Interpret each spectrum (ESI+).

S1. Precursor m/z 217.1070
183.102 (100); 143.070 (71) "C7H11O3+ (C3H6O2 lost)"; 99.044 (44) "C5H7O2+ (C5H10O3 lost)"; 217.107 (38) "C10H17O5+ (precursor)"
69.070 (33) "C5H9+ (C5H8O5 lost)"; 121.065 (28) "C8H9O+ (C2H8O4 lost)"; 97.076 (24); 165.091 (23)
199.097 (19) "C10H15O4+ (H2O lost)"; 97.065 (19) "C6H9O+ (C4H8O4 lost)"
Annotation: C10H17O5+; most likely C10H16O5 as [M+H]+. No structure assigned. Confidence 0.76. tR 1.7 min.

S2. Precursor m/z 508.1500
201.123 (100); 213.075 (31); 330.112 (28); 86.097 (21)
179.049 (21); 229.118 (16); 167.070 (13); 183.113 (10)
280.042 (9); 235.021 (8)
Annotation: By mass alone: 86.097 C5H12N+. No formula scored well. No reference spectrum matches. tR 1.7 min.

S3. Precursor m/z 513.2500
513.252 (100) "C22H37N6O6S+ (precursor)"; 140.069 (59) "C5H8N4O+•"; 185.081 (19); 130.087 (16) "C6H12NO2+"
241.142 (15) "C9H17N6O2+"; 84.081 (10) "C5H10N+"; 138.055 (9) "C7H8NO2+"; 70.066 (8) "C4H8N+"
201.076 (8); 295.115 (8)
Annotation: Ion formula probably C22H37N6O6S+. This ion alone may not settle the call. Confidence 0.50. tR 1.6 min.

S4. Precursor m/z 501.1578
501.158 (100) "C20H30NaO13+ (precursor)"; 137.060 (49) "C8H9O2+"; 138.063 (5); 317.084 (4) "C11H18NaO9+ (C9H12O4 lost)"
140.068 (2); 369.116 (2) "C15H22NaO9+ (C5H8O4 lost)"; 283.151 (2); 241.141 (2)
169.047 (1)
Annotation: Tentatively Kelampayoside A, COc1cc(OC2OC(COC3OCC(O)(CO)C3O)C(O)C(O)C2O)cc(OC)c1OC or a related isomer (C20H30O13, [M+Na]+). Confidence 0.61. tR 1.6 min.
Candidates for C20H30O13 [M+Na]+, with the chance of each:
- Kelampayoside A, COc1cc(OC2OC(COC3OCC(O)(CO)C3O)C(O)C(O)C2O)cc(OC)c1OC: 0.10
- COc1cc(OC2OC(COC3OCC(O)C(O)C3O)C(O)C(O)C2O)cc(OC)c1OC: 0.05
- other: 0.85

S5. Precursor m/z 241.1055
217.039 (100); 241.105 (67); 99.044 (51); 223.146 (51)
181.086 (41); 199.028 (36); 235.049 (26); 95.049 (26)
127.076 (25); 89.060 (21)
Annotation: Losses from the precursor: C2H4O2 to 181.086. By mass alone: 89.060 C4H9O2+. No formula scored well. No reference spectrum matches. tR 1.6 min.

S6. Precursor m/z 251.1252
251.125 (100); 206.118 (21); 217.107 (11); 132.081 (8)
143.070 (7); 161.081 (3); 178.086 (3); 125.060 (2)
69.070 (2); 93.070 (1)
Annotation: Ion formula probably C12H20NaO4+. tR 1.6 min.

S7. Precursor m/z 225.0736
225.074 (100) "C9H14NaO5+ (precursor)"; 99.044 (17) "C5H7O2+ (C4H7NaO3 lost)"; 149.096 (13); 112.039 (12)
85.065 (12) "C5H9O+ (C4H5NaO4 lost)"; 161.096 (11); 207.150 (10); 95.049 (10) "C6H7O+ (C3H7NaO4 lost)"
121.065 (10) "C8H9O+ (CH5NaO4 lost)"; 165.091 (9)
Annotation: C9H14NaO5+; most likely C9H14O5 as [M+Na]+. No structure assigned. This scan alone may not settle the call. Confidence 0.72. tR 1.6 min.

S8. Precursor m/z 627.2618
126.022 (100) "C2H8NO3S+"; 333.221 (72); 476.247 (58) "C22H38NO10+ (C4H9NOS2 lost)"; 458.236 (54)
494.257 (46) "C22H40NO11+ (C4H7NS2 lost)"; 321.222 (40); 464.246 (37) "C25H38NO5S+ (CH9NO6S lost)"; 315.210 (36)
351.233 (27); 459.239 (26)
Annotation: C26H47N2O11S2+; most likely C26H43NO11S2 as [M+NH4]+. No structure assigned. Confidence 0.81. tR 1.6 min.

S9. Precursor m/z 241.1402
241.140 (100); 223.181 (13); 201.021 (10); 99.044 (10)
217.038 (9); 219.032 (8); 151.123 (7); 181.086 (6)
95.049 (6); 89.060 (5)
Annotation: By mass alone: 89.060 C4H9O2+. No formula scored well. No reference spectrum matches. tR 1.6 min.

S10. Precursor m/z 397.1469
397.146 (100) "C17H26NaO9+ (precursor)"; 167.070 (42) "C9H11O3+"; 235.094 (18) "C11H16NaO4+ (C6H10O5 lost)"; 234.087 (13) "C11H15NaO4+•"
185.042 (5) "C6H10NaO5+"; 345.134 (4); 140.068 (2); 313.106 (2)
191.070 (2) "C11H11O3+"; 70.065 (1)
Annotation: Tentatively Dihydrosyringin, COc1cc(CCCO)cc(OC)c1OC1OC(CO)C(O)C(O)C1O or a related isomer (C17H26O9, [M+Na]+). Confidence 0.51. tR 1.6 min.
Candidates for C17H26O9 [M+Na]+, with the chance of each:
- Dihydrosyringin, COc1cc(CCCO)cc(OC)c1OC1OC(CO)C(O)C(O)C1O: 0.41
- other: 0.59

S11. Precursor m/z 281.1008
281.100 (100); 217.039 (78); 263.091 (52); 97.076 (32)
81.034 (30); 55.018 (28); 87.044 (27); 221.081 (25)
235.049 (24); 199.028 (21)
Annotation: Losses from the precursor: H2O to 263.091, C2H4O2 to 221.081. By mass alone: 97.076 C5H9N2+, 87.044 C4H7O2+, 55.018 C3H3O+. Ranked ion formulas (unconfirmed): C9H18ClN4O4+, score 0.09. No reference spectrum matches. tR 1.6 min.

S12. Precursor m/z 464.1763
127.039 (100) "C6H7O3+"; 103.039 (81) "C4H7O3+"; 145.050 (74) "C6H9O4+"; 85.029 (61) "C4H5O2+"
163.060 (27) "C6H11O5+"; 97.028 (23) "C5H5O2+"; 249.076 (23) "C13H13O5+"; 207.065 (18) "C11H11O4+"
109.028 (18) "C6H5O2+"; 231.065 (17) "C13H11O4+"
Annotation: Tentatively COc1cc(OC2OC(COC(=O)CC(C)(O)CC(=O)O)C(O)C(O)C2O)ccc1O or a related isomer (C19H26O12, [M+NH4]+). Confidence 0.51. tR 1.6 min.
Candidates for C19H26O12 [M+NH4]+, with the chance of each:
- COc1cc(OC2OC(COC(=O)CC(C)(O)CC(=O)O)C(O)C(O)C2O)ccc1O: 0.28
- other: 0.72

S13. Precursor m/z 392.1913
213.112 (100) "C11H17O4+ (C6H13NO5 lost)"; 167.070 (61) "C9H11O3+"; 149.023 (58) "C8H5O3+"; 163.076 (38) "C10H11O2+"
195.102 (36) "C11H15O3+ (C6H15NO6 lost)"; 107.049 (12) "C7H7O+"; 214.116 (12); 71.086 (9) "C5H11+"
137.060 (6) "C8H9O2+"; 167.034 (6) "C8H7O4+"
Annotation: Tentatively Dihydrosyringin, COc1cc(CCCO)cc(OC)c1OC1OC(CO)C(O)C(O)C1O or a related isomer (C17H26O9, [M+NH4]+). Likely class: Organooxygen compounds. Confidence 0.62. tR 1.7 min.
Candidates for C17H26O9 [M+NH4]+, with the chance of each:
- Dihydrosyringin, COc1cc(CCCO)cc(OC)c1OC1OC(CO)C(O)C(O)C1O: 0.62
- other: 0.38

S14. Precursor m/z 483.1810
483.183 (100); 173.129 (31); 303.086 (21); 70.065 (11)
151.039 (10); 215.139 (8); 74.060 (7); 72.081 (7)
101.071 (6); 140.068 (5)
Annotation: By mass alone: 101.071 C4H9N2O+, 74.060 C3H8NO+, 72.081 C4H10N+, 70.065 C4H8N+. No formula scored well. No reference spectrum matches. tR 1.7 min.

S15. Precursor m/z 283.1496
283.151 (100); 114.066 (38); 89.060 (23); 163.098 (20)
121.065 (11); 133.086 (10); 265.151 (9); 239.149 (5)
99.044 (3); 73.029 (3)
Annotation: Ion formula probably C13H24NaO5+. This scan alone may not settle the call. tR 1.6 min.

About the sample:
Organism: Homo sapiens
Mass spectrometer: Q Exactive
Time: day 8
Extract: ethanol-water (9:1)
Method: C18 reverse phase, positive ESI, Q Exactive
Material: feces
